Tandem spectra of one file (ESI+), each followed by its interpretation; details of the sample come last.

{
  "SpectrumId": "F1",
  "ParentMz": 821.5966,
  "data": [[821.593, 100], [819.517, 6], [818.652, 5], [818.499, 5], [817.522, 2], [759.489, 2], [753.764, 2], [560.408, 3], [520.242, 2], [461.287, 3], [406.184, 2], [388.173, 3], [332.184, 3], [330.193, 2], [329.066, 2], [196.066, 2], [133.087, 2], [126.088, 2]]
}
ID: Ion formula probably C46H87NaO8P+. This ion alone may not settle the call. RT = 11.3 min

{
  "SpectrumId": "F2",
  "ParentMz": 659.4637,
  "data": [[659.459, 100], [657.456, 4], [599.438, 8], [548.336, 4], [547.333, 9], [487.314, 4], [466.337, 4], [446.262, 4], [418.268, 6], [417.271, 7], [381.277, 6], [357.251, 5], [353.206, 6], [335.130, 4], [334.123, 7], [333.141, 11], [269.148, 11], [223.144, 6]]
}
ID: Likely formula C36H64N2O7 ([M+Na]+, ion C36H64N2NaO7+). Estimated probability 0.86. RT = 11.3 min.
Annotated peaks: 487.314: C26H44N2NaO5+ loss of C10H20O2; 547.333: C28H48N2NaO7+ loss of C8H16; 599.438: C34H60N2NaO5+ loss of C2H4O2

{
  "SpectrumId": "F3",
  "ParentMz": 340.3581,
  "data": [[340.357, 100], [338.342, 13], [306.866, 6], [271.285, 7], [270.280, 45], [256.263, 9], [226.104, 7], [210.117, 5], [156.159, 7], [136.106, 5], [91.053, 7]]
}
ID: Composition C22H46NO+; not identified further. RT = 11.4 min

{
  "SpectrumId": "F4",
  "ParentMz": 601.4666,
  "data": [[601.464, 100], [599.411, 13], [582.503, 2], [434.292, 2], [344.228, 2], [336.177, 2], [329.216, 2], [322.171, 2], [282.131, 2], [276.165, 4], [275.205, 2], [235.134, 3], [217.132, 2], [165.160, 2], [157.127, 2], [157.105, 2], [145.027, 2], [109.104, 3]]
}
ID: Composition C32H66NaO8+; not identified further. This ion alone may not settle the call. RT = 11.6 min

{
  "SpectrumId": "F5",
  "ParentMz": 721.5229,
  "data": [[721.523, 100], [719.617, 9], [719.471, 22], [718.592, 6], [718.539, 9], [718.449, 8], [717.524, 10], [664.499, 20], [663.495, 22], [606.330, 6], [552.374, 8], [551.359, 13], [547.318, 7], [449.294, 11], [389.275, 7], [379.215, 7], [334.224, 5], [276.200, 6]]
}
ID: Composition C40H74NaO9+; not identified further. This ion alone may not settle the call. RT = 11.6 min

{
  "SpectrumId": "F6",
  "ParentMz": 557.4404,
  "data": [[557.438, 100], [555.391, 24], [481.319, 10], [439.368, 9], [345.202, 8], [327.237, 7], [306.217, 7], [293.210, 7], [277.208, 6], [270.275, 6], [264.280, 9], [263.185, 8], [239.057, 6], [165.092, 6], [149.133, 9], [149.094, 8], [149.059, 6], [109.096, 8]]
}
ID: Ion formula probably C30H62NaO7+. This ion alone may not settle the call. RT = 11.7 min

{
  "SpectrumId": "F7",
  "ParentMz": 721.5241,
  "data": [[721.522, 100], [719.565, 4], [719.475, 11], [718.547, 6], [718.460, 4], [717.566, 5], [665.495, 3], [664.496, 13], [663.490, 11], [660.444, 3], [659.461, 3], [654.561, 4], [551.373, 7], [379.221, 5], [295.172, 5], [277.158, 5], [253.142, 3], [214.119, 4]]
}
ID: Ion formula probably C40H74NaO9+. This ion alone may not settle the call. RT = 11.7 min

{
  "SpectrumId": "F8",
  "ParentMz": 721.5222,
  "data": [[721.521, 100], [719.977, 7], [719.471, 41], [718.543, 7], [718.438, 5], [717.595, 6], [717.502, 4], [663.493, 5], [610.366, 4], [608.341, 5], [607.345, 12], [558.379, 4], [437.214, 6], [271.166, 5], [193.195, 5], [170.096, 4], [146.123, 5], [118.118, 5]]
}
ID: Ion formula probably C40H74NaO9+. This ion alone may not settle the call. RT = 11.9 min

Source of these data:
Species: Cyanobacteria
Mass spectrometer: maXis
Preparation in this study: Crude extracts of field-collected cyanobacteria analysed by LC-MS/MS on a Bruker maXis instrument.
Method: maXis LC-MS/MS
Material: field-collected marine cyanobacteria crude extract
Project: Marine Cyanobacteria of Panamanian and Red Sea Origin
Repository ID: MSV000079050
